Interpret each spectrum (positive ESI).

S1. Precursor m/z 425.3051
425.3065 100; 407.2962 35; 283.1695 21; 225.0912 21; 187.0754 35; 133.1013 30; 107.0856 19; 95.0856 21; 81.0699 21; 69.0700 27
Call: Ion formula C28H41O3+; adduct and structure open. Retention 361 s.
Peak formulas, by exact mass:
- m/z 69.0700 C5H9+
- m/z 81.0699 C6H9+
- m/z 95.0856 C7H11+
- m/z 107.0856 C8H11+
- m/z 133.1013 C10H13+
- m/z 187.0754 C12H11O2+
- m/z 225.0912 C15H13O2+
- m/z 283.1695 C19H23O2+
- m/z 425.3065 precursor

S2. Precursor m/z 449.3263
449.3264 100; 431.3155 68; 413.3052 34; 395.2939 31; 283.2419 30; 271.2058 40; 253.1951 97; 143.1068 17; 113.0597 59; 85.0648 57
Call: Tentative composition C27H45O5+. Retention 365 s.
Peak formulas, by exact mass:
- m/z 85.0648 C5H9O+
- m/z 113.0597 C6H9O2+
- m/z 143.1068 C8H15O2+
- m/z 271.2058 C19H27O+
- m/z 283.2419 C21H31+
- m/z 395.2939 C27H39O2+ (3 H2O lost)
- m/z 413.3052 C27H41O3+ (2 H2O lost)
- m/z 431.3155 C27H43O4+ (H2O lost)
- m/z 449.3264 precursor

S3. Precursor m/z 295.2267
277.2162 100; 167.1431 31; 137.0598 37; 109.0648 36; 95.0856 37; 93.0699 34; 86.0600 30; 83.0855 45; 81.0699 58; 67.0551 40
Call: A weak lead: FA 18:3;O, C18H30O3, [M+H]+. Retention 365 s.
Peak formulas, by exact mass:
- m/z 67.0551 C5H7+
- m/z 81.0699 C6H9+
- m/z 83.0855 C6H11+
- m/z 93.0699 C7H9+
- m/z 95.0856 C7H11+
- m/z 109.0648 C7H9O+
- m/z 137.0598 C8H9O2+
- m/z 167.1431 C11H19O+
- m/z 277.2162 C18H29O2+ (H2O lost)

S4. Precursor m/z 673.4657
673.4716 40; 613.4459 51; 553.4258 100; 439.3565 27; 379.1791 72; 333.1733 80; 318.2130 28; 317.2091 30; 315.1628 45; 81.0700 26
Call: Tentative composition C38H66NaO8+. Retention 366 s.
Peak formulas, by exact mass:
- m/z 81.0700 C6H9+
- m/z 317.2091 C18H30NaO3+
- m/z 439.3565 C30H47O2+
- m/z 553.4258 C36H57O4+
- m/z 673.4716 precursor

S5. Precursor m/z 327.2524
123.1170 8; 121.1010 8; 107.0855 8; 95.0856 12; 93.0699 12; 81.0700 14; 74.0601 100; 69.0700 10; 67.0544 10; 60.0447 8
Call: C19H35O4+; most likely C19H34O4 as [M+H]+. No structure assigned. Some main peaks are unassigned, so the spectrum may be mixed. Retention 367 s.

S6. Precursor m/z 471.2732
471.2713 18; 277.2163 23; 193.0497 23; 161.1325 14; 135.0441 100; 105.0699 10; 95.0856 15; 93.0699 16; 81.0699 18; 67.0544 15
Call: Tentative composition C28H39O6+. A better scan would help confirm this. Retention 367 s.
Peak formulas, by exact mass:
- m/z 67.0544 C5H7+
- m/z 81.0699 C6H9+
- m/z 93.0699 C7H9+
- m/z 95.0856 C7H11+
- m/z 105.0699 C8H9+
- m/z 135.0441 C8H7O2+
- m/z 161.1325 C12H17+
- m/z 193.0497 C10H9O4+
- m/z 277.2163 C18H29O2+
- m/z 471.2713 precursor

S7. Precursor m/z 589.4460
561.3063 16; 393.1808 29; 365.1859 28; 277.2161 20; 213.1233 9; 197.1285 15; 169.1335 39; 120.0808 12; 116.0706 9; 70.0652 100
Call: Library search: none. No confident formula. Low-mass fragments fit 169.1335 C9H17N2O+, 120.0808 C8H10N+, 116.0706 C5H10NO2+, 70.0652 C4H8N+. Possible markers: 70.0652 (proline immonium). Retention 368 s.

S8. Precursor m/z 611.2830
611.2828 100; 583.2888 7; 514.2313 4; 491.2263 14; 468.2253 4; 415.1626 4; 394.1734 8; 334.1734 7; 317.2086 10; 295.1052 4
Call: Tentative composition C33H40N4NaO6+. Retention 370 s.
Peak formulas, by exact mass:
- m/z 295.1052 C15H16N2NaO3+
- m/z 317.2086 C18H30NaO3+
- m/z 334.1734 C15H25N3NaO4+
- m/z 394.1734 C20H25N3NaO4+
- m/z 468.2253 C27H31N3NaO3+
- m/z 491.2263 C25H32N4NaO5+
- m/z 514.2313 C28H33N3NaO5+ (C5H7NO lost)
- m/z 583.2888 C32H40N4NaO5+ (CO lost)
- m/z 611.2828 precursor
Candidates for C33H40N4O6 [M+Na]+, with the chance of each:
- 0.13 CC(C)C1NC(=O)C2CCCN2C(=O)C(Cc2ccccc2)NC(=O)C(Cc2ccccc2)OC(=O)C2CCCN2C1=O (in silico)
- 0.87 other

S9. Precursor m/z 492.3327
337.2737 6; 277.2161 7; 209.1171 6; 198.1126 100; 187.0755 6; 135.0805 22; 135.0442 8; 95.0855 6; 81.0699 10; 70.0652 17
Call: Tentative composition C28H46NO6+. A better scan would help confirm this. Retention 370 s.
Peak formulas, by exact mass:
- m/z 70.0652 C4H8N+
- m/z 81.0699 C6H9+
- m/z 95.0855 C7H11+
- m/z 135.0442 C8H7O2+
- m/z 135.0805 C9H11O+
- m/z 187.0755 C12H11O2+
- m/z 198.1126 C10H16NO3+
- m/z 209.1171 C12H17O3+
- m/z 277.2161 C18H29O2+
- m/z 337.2737 C21H37O3+
Candidates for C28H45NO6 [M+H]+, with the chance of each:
- 0.42 Mortieridinone, CCC(C)CC(C)C=C(C)C1OC(c2c(O)c(C3(O)CCC(O)CC3O)cn(C)c2=O)CCC1C
- 0.58 other

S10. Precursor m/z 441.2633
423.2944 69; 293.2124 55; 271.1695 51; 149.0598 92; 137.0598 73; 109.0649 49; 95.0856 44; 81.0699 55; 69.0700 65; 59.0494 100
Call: Tentative composition C27H37O5+. Retention 370 s.
Peak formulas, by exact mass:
- m/z 59.0494 C3H7O+
- m/z 69.0700 C5H9+
- m/z 81.0699 C6H9+
- m/z 95.0856 C7H11+
- m/z 109.0649 C7H9O+
- m/z 137.0598 C8H9O2+
- m/z 149.0598 C9H9O2+
- m/z 271.1695 C18H23O2+

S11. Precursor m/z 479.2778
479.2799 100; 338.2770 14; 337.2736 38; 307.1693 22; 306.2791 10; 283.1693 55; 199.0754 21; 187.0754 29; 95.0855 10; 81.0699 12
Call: Tentative composition C28H40NaO5+. Another ion of the same compound would help confirm this. Retention 371 s.
Peak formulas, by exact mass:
- m/z 81.0699 C6H9+
- m/z 95.0855 C7H11+
- m/z 187.0754 C12H11O2+
- m/z 199.0754 C13H11O2+
- m/z 283.1693 C19H23O2+
- m/z 307.1693 C21H23O2+
- m/z 337.2736 C21H37O3+
- m/z 479.2799 precursor

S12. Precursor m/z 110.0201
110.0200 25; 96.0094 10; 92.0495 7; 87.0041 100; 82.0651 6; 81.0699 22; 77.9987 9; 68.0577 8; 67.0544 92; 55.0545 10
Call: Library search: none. No confident formula. Retention 371 s.

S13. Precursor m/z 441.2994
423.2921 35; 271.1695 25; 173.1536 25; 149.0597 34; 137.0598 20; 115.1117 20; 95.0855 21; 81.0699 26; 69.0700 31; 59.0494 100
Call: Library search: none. No confident formula. Low-mass fragments fit 173.1536 C10H21O2+, 137.0598 C8H9O2+, 115.1117 C7H15O+, 95.0855 C7H11+, 81.0699 C6H9+, 69.0700 C5H9+, 59.0494 C3H7O+. Retention 373 s.

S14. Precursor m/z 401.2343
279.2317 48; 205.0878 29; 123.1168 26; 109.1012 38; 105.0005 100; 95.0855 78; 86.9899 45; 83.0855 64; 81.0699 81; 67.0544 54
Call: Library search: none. No confident formula. Low-mass fragments fit 123.1168 C9H15+, 109.1012 C8H13+, 95.0855 C7H11+, 83.0855 C6H11+, 81.0699 C6H9+, 67.0544 C5H7+. Retention 373 s.

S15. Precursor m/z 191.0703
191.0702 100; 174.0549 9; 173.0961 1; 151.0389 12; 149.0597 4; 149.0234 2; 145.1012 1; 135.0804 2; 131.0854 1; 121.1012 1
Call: Tentative composition C11H11O3+. Possibly formed in the source. Retention 373 s.
Peak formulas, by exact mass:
- m/z 135.0804 C9H11O+ (C2O2 lost)
- m/z 149.0234 C8H5O3+ (C3H6 lost)
- m/z 149.0597 C9H9O2+ (C2H2O lost)
- m/z 151.0389 C8H7O3+ (C3H4 lost)
- m/z 191.0702 precursor

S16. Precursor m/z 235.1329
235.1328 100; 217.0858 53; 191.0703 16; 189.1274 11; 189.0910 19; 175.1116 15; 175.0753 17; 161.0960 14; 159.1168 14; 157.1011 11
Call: Ion formula C14H19O3+; adduct and structure open. Retention 374 s.
Peak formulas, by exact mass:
- m/z 157.1011 C12H13+ (C2H6O3 lost)
- m/z 159.1168 C12H15+ (C2H4O3 lost)
- m/z 161.0960 C11H13O+ (C3H6O2 lost)
- m/z 175.0753 C11H11O2+ (C3H8O lost)
- m/z 175.1116 C12H15O+ (C2H4O2 lost)
- m/z 189.0910 C12H13O2+ (C2H6O lost)
- m/z 189.1274 C13H17O+ (CH2O2 lost)
- m/z 191.0703 C11H11O3+ (C3H8 lost)
- m/z 235.1328 precursor
Candidates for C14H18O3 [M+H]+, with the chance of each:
- 0.11 Phomenin B, CC=C(C)C=C(C)c1cc(OC)c(C)c(=O)o1
- 0.07 CC=C(C)C=C(C)c1oc(=O)cc(OC)c1C
- 0.82 other

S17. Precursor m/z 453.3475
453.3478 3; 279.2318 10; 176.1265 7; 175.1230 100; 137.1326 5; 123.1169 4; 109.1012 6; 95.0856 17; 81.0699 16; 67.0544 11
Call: Tentative composition C29H45N2O2+. Retention 375 s.
Peak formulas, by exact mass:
- m/z 67.0544 C5H7+
- m/z 81.0699 C6H9+
- m/z 95.0856 C7H11+
- m/z 109.1012 C8H13+
- m/z 123.1169 C9H15+
- m/z 137.1326 C10H17+
- m/z 175.1230 C11H15N2+
- m/z 279.2318 C18H31O2+
- m/z 453.3478 precursor

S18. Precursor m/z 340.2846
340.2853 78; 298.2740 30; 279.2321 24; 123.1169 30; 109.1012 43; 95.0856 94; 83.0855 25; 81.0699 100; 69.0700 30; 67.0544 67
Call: A weak lead: NAE 18:2;O, C20H37NO3, [M+H]+. Retention 376 s.
Peak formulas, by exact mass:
- m/z 67.0544 C5H7+
- m/z 69.0700 C5H9+
- m/z 81.0699 C6H9+
- m/z 83.0855 C6H11+
- m/z 95.0856 C7H11+
- m/z 109.1012 C8H13+
- m/z 123.1169 C9H15+
- m/z 279.2321 C18H31O2+ (C2H7NO lost)
- m/z 298.2740 C18H36NO2+ (C2H2O lost)
- m/z 340.2853 precursor

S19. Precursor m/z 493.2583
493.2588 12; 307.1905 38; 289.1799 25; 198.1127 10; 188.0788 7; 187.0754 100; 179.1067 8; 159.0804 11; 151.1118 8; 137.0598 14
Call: Tentative composition C30H37O6+. Retention 377 s.
Peak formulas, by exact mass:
- m/z 137.0598 C8H9O2+
- m/z 151.1118 C10H15O+
- m/z 159.0804 C11H11O+
- m/z 179.1067 C11H15O2+
- m/z 187.0754 C12H11O2+
- m/z 289.1799 C18H25O3+
- m/z 307.1905 C18H27O4+
- m/z 493.2588 precursor

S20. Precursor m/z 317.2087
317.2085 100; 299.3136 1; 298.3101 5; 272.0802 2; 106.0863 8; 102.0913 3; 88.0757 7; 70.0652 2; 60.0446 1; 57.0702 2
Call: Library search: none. No confident formula. Low-mass fragments fit 106.0863 C4H12NO2+, 102.0913 C5H12NO+, 88.0757 C4H10NO+, 70.0652 C4H8N+, 60.0446 C2H6NO+, 57.0702 C4H9+. Possible markers: 70.0652 (proline immonium). Retention 379 s.

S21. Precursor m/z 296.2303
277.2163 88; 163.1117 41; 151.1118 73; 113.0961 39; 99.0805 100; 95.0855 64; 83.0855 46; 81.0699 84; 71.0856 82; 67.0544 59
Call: C18H31O3+; most likely C18H30O3 as [M+H]+. No structure assigned. What was isolated is the M+1 isotope of that ion. Retention 380 s.

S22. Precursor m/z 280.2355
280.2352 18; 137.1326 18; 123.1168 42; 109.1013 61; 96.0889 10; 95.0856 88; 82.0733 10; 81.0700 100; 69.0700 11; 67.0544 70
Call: Ion formula C18H31O2+; adduct and structure open. Likely class: Fatty Acyls. What was isolated is the M+1 isotope of that ion. Retention 380 s.

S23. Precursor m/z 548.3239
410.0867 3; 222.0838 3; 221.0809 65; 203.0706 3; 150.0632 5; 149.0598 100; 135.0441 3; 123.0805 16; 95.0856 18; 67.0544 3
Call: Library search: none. No confident formula. Low-mass fragments fit 123.0805 C8H11O+, 95.0856 C7H11+. Retention 381 s.

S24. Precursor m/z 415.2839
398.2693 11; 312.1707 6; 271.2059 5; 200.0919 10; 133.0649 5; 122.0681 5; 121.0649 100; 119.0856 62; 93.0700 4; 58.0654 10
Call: C26H39O4+; most likely C26H38O4 as [M+H]+. No structure assigned. Retention 381 s.
Peak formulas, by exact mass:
- m/z 119.0856 C9H11+
- m/z 121.0649 C8H9O+
- m/z 133.0649 C9H9O+
- m/z 271.2059 C19H27O+

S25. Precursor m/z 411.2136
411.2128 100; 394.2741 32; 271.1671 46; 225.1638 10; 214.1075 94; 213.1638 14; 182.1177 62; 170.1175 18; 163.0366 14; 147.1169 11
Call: Tentative composition C23H32NaO5+. Some main peaks are unassigned, so the spectrum may be mixed. Retention 381 s.

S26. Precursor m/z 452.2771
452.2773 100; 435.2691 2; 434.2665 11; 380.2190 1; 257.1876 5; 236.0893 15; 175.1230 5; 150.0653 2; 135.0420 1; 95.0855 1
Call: [M+Na]+ of C26H39NO4; probably Antibiotic PF 1052, CCC(C)C1C(=O)C(=C(O)C2C3C(C)CC(C)CC3C=CC2C2(C)OC2C)C(=O)N1C or a near isomer. Retention 382 s.
Peak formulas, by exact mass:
- m/z 95.0855 C7H11+
- m/z 135.0420 C6H8NaO2+
- m/z 236.0893 C10H15NNaO4+
- m/z 257.1876 C16H26NaO+
- m/z 380.2190 C22H31NNaO3+ (C4H8O lost)
- m/z 434.2665 C26H37NNaO3+ (H2O lost)
- m/z 452.2773 precursor
Candidates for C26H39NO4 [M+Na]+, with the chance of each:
- 0.42 Antibiotic PF 1052, CCC(C)C1C(=O)C(=C(O)C2C3C(C)CC(C)CC3C=CC2C2(C)OC2C)C(=O)N1C
- 0.05 CC1=CC2CC(C)CC(C)C2C(C(=O)C2=C(O)C(C(C)C)N(C)C2=O)C1C1(C)OC1C
- 0.03 Trichobotrysin A, CCC(C)C1C(=O)C(=C(O)C2C3C(C)CCCC3C=C(C)C2C2(C)OC2C)C(=O)N1C
- 0.50 other

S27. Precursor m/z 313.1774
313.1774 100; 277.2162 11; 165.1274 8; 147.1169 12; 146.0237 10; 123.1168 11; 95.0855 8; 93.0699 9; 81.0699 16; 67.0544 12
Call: C18H26NaO3+; most likely C18H26O3 as [M+Na]+. No structure assigned. A better scan would help confirm this. Retention 383 s.
Peak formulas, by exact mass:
- m/z 67.0544 C5H7+
- m/z 81.0699 C6H9+
- m/z 93.0699 C7H9+
- m/z 95.0855 C7H11+
- m/z 123.1168 C9H15+
- m/z 147.1169 C11H15+
- m/z 165.1274 C11H17O+
- m/z 313.1774 precursor

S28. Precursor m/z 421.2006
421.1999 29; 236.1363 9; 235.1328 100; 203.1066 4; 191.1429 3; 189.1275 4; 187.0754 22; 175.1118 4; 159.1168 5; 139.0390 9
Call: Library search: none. Formula candidates: C26H29O5+ (score 0.83, explains 90%); C18H33N2O7S+ (score 0.15, explains 100%). Under C26H29O5+: fragment formulas: 235.1328 C14H19O3+, 203.1066 C13H15O2+, 187.0754 C12H11O2+, 175.1118 C12H15O+, 159.1168 C12H15+, 139.0390 C7H7O3+. Retention 384 s.

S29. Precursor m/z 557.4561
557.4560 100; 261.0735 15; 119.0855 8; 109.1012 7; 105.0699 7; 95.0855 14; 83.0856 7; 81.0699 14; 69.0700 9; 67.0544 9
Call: Ion formula C36H61O4+; adduct and structure open. Retention 385 s.
Peak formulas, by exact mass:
- m/z 67.0544 C5H7+
- m/z 69.0700 C5H9+
- m/z 81.0699 C6H9+
- m/z 83.0856 C6H11+
- m/z 95.0855 C7H11+
- m/z 105.0699 C8H9+
- m/z 109.1012 C8H13+
- m/z 119.0855 C9H11+
- m/z 557.4560 precursor

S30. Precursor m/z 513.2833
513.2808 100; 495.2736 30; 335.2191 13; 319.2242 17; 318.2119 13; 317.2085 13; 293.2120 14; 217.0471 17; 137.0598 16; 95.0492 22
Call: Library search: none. Formula candidates: C28H42NaO7+ (score 0.46, explains 90%). Neutral losses: H2O to 495.2736. Low-mass fragments fit 137.0598 C8H9O2+, 95.0492 C6H7O+. Retention 387 s.

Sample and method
Organism or sample type: Alternaria
Acquired on: Q Exactive
Preparation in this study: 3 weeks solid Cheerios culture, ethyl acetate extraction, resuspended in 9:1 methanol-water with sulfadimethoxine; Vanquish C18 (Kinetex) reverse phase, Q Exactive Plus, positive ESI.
Extract: ethyl acetate
Method: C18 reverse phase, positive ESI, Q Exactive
Time: 3 weeks
Material: fungal culture extract
Title: Chemical and Genetic Fungal Diversity
